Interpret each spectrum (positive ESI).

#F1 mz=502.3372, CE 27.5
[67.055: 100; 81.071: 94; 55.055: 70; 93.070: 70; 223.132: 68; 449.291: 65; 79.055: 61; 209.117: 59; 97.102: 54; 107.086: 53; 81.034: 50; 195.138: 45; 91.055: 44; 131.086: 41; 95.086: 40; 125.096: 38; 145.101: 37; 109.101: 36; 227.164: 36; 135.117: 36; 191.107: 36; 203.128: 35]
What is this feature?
Ion C26H48NO8+, likely [M+NH4]+ of C26H44O8; structure open. Estimated probability 0.87.
Annotated peaks: 449.291 C26H41O6+; 227.164 C13H23O3+; 223.132 C13H19O3+; 209.117 C12H17O3+; 203.128 C10H19O4+; 195.138 C12H19O2+; 191.107 C12H15O2+; 145.101 C11H13+; 135.117 C10H15+; 131.086 C10H11+; 125.096 C8H13O+; 109.101 C8H13+; 107.086 C8H11+; 97.102 C7H13+; 95.086 C7H11+; 93.070 C7H9+; 91.055 C7H7+; 81.071 C6H9+; 81.034 C5H5O+; 79.055 C6H7+; 67.055 C5H7+; 55.055 C4H7+

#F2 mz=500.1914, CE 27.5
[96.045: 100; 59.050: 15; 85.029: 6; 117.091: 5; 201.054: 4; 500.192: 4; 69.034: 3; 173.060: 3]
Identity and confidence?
Formula candidates: C26H30NO9+, score 0.87. If C26H30NO9+: assigned ions: 201.054 C12H9O3+, 117.091 C6H13O2+, 96.045 C5H6NO+, 85.029 C4H5O2+, 59.050 C3H7O+.

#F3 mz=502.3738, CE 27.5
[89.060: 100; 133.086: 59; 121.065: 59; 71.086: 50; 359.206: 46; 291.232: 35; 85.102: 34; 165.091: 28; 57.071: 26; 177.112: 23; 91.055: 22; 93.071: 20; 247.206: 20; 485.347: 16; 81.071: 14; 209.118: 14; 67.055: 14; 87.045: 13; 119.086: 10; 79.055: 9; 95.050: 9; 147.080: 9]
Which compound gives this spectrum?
Tentatively CCCCCCCCCc1ccc(OCCOCCOCCOCCOCCOCCO)cc1 or a related isomer (C27H48O7, [M+NH4]+). Estimated probability 0.51.
Possible structures for C27H48O7 [M+NH4]+ (probability): CCCCCCC(C)(C)c1ccc(OCCOCCOCCOCCOCCOCCO)cc1 0.21; CCCCCCCCCc1ccc(OCCOCCOCCOCCOCCOCCO)cc1 0.14; something else 0.65
Annotated peaks: 485.347 C27H49O7+; 359.206 C18H31O7+; 247.206 C17H27O+; 209.118 C12H17O3+; 165.091 C10H13O2+; 147.080 C10H11O+; 121.065 C8H9O+; 119.086 C9H11+; 95.050 C6H7O+; 93.071 C7H9+; 91.055 C7H7+; 87.045 C4H7O2+; 85.102 C6H13+; 81.071 C6H9+; 79.055 C6H7+; 71.086 C5H11+; 67.055 C5H7+; 57.071 C4H9+

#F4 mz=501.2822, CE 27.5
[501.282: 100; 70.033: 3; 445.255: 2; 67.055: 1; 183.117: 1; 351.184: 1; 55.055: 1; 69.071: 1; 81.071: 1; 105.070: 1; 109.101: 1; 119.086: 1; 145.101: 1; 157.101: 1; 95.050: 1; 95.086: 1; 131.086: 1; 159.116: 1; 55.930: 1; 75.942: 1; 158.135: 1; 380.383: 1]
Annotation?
Best ion formula, uncertain: C27H42NaO7+. Estimated probability 0.61.
Annotated peaks: 501.282 C27H42NaO7+ (precursor); 183.117 C14H15+; 159.116 C12H15+; 157.101 C12H13+; 145.101 C11H13+; 131.086 C10H11+; 119.086 C9H11+; 109.101 C8H13+; 105.070 C8H9+; 95.086 C7H11+; 95.050 C6H7O+; 81.071 C6H9+; 69.071 C5H9+; 67.055 C5H7+; 55.055 C4H7+

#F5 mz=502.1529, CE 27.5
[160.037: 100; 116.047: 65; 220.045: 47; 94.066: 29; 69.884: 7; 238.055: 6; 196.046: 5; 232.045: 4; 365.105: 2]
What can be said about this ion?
Formula candidates: C25H28NO8S+, score 0.45. By mass alone: 94.066 C6H8N+.

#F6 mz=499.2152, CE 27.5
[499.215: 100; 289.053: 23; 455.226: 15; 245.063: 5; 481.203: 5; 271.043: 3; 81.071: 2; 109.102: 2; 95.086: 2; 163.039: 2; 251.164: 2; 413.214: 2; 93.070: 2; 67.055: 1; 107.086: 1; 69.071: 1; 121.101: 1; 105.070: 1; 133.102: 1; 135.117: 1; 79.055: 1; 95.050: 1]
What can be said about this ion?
Best ion formula, uncertain: C22H36NaO11+. Estimated probability 0.82.
Annotated peaks: 499.215 C22H36NaO11+ (precursor); 455.226 C21H36NaO9+; 289.053 C9H14NaO9+; 271.043 C9H12NaO8+; 251.164 C15H23O3+; 245.063 C8H14NaO7+; 163.039 C9H7O3+; 135.117 C10H15+; 133.102 C10H13+; 121.101 C9H13+; 109.102 C8H13+; 107.086 C8H11+; 105.070 C8H9+; 95.086 C7H11+; 95.050 C6H7O+; 93.070 C7H9+; 81.071 C6H9+; 79.055 C6H7+; 69.071 C5H9+; 67.055 C5H7+

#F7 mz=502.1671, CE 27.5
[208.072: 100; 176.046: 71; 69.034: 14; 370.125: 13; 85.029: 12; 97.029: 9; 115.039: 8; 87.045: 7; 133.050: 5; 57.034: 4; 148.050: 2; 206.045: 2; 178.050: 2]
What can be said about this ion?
Formula candidates: C20H28N3O12+, score 0.19. Neutral losses: C5H8O4 to 370.125. By mass alone: 133.050 C5H9O4+, 115.039 C5H7O3+, 97.029 C5H5O2+, 87.045 C4H7O2+, 85.029 C4H5O2+.

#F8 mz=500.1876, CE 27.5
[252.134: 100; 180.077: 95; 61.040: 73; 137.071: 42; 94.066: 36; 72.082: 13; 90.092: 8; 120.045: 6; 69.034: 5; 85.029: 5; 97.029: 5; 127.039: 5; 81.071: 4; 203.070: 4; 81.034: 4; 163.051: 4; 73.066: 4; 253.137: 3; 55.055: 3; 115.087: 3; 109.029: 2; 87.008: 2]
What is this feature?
By mass alone: 137.071 C7H9N2O+, 94.066 C6H8N+, 90.092 C4H12NO+.

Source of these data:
Study organism: Artocarpus heterophyllus
MS platform: Q Exactive
Dataset: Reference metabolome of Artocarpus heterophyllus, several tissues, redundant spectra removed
